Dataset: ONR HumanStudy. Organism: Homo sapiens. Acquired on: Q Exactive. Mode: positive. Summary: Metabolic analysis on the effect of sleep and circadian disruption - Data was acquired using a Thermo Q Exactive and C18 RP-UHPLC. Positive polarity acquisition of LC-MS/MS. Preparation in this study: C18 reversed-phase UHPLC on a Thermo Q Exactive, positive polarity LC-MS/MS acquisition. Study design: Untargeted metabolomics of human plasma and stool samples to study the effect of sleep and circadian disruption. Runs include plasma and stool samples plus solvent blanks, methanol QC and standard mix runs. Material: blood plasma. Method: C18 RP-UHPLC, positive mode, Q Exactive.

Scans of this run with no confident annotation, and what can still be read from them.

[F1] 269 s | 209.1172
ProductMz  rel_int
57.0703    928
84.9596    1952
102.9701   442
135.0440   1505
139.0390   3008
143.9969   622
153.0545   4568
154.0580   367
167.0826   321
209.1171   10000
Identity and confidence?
Best ion formula, uncertain: C12H17O3+. May be an in-source fragment. (p = 0.84).
Assigned peaks: 57.0703: C4H9+ | 135.0440: C8H7O2+ loss of C4H10O | 139.0390: C7H7O3+ loss of C5H10 | 153.0545: C8H9O3+ loss of C4H8 | 209.1171: C12H17O3+ precursor

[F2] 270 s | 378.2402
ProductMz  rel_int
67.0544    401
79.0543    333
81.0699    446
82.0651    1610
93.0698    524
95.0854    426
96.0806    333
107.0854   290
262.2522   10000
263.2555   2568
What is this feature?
Ion formula C18H37NO5P+; adduct and structure open.

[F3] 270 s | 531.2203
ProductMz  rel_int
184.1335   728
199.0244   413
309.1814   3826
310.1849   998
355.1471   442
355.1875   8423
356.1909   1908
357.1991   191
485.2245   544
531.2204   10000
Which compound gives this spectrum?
Ion C26H36NaO10+, likely [M+Na]+ of C26H36O10; structure open. (p = 0.88).
Assigned peaks: 199.0244: C8H7O6+ | 309.1814: C19H26NaO2+ | 355.1875: C20H28NaO4+ | 531.2204: C26H36NaO10+ precursor

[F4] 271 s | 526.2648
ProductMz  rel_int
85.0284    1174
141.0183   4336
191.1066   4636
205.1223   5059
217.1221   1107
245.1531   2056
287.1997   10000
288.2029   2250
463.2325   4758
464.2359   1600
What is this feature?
Ion C26H40NO10+, likely [M+NH4]+ of C26H36O10; structure open. (p = 0.88).
Assigned peaks: 85.0284: C4H5O2+ | 141.0183: C6H5O4+ | 191.1066: C12H15O2+ | 205.1223: C13H17O2+ | 217.1221: C14H17O2+ | 245.1531: C16H21O2+ | 287.1997: C19H27O2+ | 463.2325: C25H35O8+ loss of CH5NO2

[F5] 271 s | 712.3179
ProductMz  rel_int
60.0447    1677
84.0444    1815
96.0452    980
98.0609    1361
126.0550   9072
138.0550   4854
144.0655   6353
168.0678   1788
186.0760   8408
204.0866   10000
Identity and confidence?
Small ions: 144.0655 C6H10NO3+, 126.0550 C6H8NO2+, 98.0609 C5H8NO+, 96.0452 C5H6NO+, 84.0444 C4H6NO+, 60.0447 C2H6NO+.

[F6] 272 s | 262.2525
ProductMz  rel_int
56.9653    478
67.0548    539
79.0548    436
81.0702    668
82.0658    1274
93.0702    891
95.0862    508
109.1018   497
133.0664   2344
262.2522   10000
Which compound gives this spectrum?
Ion formula C18H32N+; adduct and structure open. (p = 0.93).
Assigned peaks: 67.0548: C5H7+ | 79.0548: C6H7+ | 81.0702: C6H9+ | 82.0658: C5H8N+ | 93.0702: C7H9+ | 95.0862: C7H11+ | 109.1018: C8H13+ | 262.2522: C18H32N+ precursor

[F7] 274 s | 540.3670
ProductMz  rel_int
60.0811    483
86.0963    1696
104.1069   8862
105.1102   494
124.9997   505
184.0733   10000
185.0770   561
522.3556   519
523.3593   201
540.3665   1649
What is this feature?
Ion C26H55NO8P+, likely [M+H]+ of C26H54NO8P; structure open. (p = 0.94).
Assigned peaks: 60.0811: C3H10N+ | 86.0963: C5H12N+ | 104.1069: C5H14NO+ | 124.9997: C2H6O4P+ | 184.0733: C5H15NO4P+ | 522.3556: C26H53NO7P+ loss of H2O | 540.3665: C26H55NO8P+ precursor

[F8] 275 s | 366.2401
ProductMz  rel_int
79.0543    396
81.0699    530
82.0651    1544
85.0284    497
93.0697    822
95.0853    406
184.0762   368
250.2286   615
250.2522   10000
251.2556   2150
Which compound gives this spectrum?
Ion C17H37NO5P+, likely [M+H]+ of C17H36NO5P; structure open.

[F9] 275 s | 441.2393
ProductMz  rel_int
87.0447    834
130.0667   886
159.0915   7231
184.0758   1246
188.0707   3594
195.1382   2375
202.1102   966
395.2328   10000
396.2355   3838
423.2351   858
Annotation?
Precursor loses CH2O2 to 395.2328. Small ions: 159.0915 C10H11N2+, 87.0447 C4H7O2+.

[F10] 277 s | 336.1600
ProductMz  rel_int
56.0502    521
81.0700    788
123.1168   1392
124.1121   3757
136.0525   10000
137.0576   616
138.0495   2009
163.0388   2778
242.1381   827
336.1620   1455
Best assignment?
Small ions: 124.1121 C8H14N+, 123.1168 C9H15+, 81.0700 C6H9+, 56.0502 C3H6N+.

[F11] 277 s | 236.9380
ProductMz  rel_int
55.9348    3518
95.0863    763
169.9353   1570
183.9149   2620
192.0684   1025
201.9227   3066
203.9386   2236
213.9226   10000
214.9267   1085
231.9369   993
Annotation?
Likely inorganic or metal-containing ion. (p = 0.80)

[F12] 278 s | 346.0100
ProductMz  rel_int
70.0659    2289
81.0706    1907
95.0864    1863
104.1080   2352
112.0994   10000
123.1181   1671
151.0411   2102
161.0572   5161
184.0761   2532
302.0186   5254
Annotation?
Likely iron adduct ion: FeC10H14N2O8+. This scan alone may not settle the call. (p = 0.66)

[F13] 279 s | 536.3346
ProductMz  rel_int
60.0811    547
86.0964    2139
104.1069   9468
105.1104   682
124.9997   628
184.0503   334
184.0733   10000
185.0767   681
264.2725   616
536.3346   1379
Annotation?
A weak lead: LPC 18:2;O, C26H50NO8P, [M+H]+. (p = 0.95).
Assigned peaks: 60.0811: C3H10N+ | 86.0964: C5H12N+ | 104.1069: C5H14NO+ | 124.9997: C2H6O4P+ | 184.0733: C5H15NO4P+ | 536.3346: C26H51NO8P+ precursor

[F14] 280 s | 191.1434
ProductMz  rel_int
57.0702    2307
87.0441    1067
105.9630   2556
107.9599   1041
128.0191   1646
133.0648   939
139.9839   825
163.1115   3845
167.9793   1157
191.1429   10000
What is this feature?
Best ion formula, uncertain: C13H19O+. This scan alone may not settle the call.

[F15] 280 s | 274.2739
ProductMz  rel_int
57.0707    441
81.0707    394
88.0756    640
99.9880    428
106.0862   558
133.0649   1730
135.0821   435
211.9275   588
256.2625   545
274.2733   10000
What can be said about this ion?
Ion formula C16H36NO2+; adduct and structure open.

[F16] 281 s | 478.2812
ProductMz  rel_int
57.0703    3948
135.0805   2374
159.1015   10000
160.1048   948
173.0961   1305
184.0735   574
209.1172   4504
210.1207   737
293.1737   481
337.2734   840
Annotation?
Best ion formula, uncertain: C26H40NO7+. (p = 0.59).
Assigned peaks: 57.0703: C4H9+ | 135.0805: C9H11O+ | 159.1015: C8H15O3+ | 173.0961: C12H13O+ | 209.1172: C12H17O3+ | 293.1737: C17H25O4+ | 337.2734: C21H37O3+

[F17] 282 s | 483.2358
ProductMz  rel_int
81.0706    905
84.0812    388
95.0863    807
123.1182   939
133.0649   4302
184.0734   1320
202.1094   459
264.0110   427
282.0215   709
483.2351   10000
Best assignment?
Small ions: 95.0863 C7H11+, 84.0812 C5H10N+, 81.0706 C6H9+.

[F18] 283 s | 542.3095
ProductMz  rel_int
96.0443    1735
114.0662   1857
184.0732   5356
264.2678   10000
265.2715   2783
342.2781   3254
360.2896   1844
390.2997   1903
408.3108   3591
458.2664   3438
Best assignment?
Best ion formula, uncertain: C24H49NO10P+. This scan alone may not settle the call. (p = 0.71).
Assigned peaks: 96.0443: C5H6NO+ | 184.0732: C5H15NO4P+ | 264.2678: C18H34N+ | 342.2781: C23H36NO+ | 360.2896: C23H38NO2+ | 458.2664: C23H41NO6P+ loss of CH8O4

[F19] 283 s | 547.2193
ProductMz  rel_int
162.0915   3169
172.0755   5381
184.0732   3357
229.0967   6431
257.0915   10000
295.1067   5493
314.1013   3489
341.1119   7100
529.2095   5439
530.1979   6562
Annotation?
Ranked ion formulas (unconfirmed): C34H31N2O5+ (score 0.23, explains 84%). Precursor loses H2O to 529.2095.

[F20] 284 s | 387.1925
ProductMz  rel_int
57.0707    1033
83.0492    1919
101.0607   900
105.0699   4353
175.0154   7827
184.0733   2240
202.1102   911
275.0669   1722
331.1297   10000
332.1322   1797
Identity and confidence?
Best ion formula, uncertain: C21H27N2O5+. This scan alone may not settle the call. (p = 0.74).
Assigned peaks: 57.0707: C4H9+ | 83.0492: C5H7O+ | 105.0699: C8H9+ | 184.0733: C9H12O4+• | 275.0669: C13H11N2O5+ | 331.1297: C17H19N2O5+ loss of C4H8

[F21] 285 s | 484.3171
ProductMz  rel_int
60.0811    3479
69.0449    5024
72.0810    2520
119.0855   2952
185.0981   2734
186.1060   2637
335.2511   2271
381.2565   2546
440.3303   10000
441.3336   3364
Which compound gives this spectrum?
Small ions: 119.0855 C9H11+, 72.0810 C4H10N+, 69.0449 C3H5N2+, 60.0811 C3H10N+.

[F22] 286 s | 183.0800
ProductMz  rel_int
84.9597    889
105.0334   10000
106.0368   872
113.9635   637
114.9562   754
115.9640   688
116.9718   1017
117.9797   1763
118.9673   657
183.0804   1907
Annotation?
Likely Benzophenone, O=C(c1ccccc1)c1ccccc1 (C13H10O, [M+H]+). (p = 0.77).
Assigned peaks: 105.0334: C7H5O+ benzoyl | 183.0804: C13H11O+ precursor
Structure candidates for C13H10O [M+H]+, most likely first: 77% Benzophenone, O=C(c1ccccc1)c1ccccc1 | 23% other

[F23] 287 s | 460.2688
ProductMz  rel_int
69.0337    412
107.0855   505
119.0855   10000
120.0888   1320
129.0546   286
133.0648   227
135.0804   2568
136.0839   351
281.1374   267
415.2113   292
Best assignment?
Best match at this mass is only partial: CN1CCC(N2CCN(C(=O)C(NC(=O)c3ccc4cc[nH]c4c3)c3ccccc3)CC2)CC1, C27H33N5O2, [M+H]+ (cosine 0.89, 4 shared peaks). Small ions: 119.0855 C9H11+, 107.0855 C8H11+.

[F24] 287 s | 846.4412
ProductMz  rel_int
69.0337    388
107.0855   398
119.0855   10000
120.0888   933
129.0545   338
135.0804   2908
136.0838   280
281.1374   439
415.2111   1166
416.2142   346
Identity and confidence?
Best ion formula, uncertain: C48H64NO12+. Another ion of the same compound would help confirm this. (p = 0.69).
Assigned peaks: 119.0855: C9H11+ | 135.0804: C9H11O+ | 281.1374: C15H21O5+ | 415.2111: C24H31O6+

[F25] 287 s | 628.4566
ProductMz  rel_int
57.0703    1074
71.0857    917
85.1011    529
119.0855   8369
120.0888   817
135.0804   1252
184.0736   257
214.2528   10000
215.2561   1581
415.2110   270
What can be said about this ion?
Ranked ion formulas (unconfirmed): C38H62NO6+ (score 0.57, explains 85%). Assuming C38H62NO6+: main product ions: 214.2528 C14H32N+, 135.0804 C9H11O+, 119.0855 C9H11+, 85.1011 C6H13+, 71.0857 C5H11+, 57.0703 C4H9+.

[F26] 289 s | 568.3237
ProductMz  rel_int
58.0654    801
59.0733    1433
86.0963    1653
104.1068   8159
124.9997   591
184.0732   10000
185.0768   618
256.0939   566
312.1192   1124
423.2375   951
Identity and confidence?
A weak lead: PC 18:1;O2, C26H50NO10P, [M+H]+. (p = 0.66).
Assigned peaks: 58.0654: C3H8N+ | 86.0963: C5H12N+ | 104.1068: C5H14NO+ | 124.9997: C2H6O4P+ | 184.0732: C5H15NO4P+ | 256.0939: C8H19NO6P+ | 312.1192: C11H23NO7P+ | 423.2375: C23H35O7+

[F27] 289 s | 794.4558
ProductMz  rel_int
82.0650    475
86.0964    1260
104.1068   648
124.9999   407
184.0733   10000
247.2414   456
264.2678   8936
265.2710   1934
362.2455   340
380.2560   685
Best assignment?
Small ions: 104.1068 C5H14NO+, 86.0964 C5H12N+.

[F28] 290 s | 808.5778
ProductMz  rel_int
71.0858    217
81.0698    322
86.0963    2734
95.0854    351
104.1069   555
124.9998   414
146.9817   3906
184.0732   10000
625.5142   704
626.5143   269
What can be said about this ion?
Best ion formula, uncertain: C44H84NNaO8P+. (p = 0.52).
Assigned peaks: 86.0963: C5H12N+ | 104.1069: C5H14NO+ | 146.9817: C2H5NaO4P+

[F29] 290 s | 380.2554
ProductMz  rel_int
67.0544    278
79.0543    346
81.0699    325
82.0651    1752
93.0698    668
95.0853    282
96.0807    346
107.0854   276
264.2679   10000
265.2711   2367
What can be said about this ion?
Probably SPBP 18:1;O2, C18H38NO5P, as [M+H]+.

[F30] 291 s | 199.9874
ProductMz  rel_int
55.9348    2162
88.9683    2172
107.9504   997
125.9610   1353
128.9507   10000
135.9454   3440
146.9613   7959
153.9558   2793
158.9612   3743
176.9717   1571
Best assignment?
Likely inorganic or metal-containing ion. (p = 0.80)
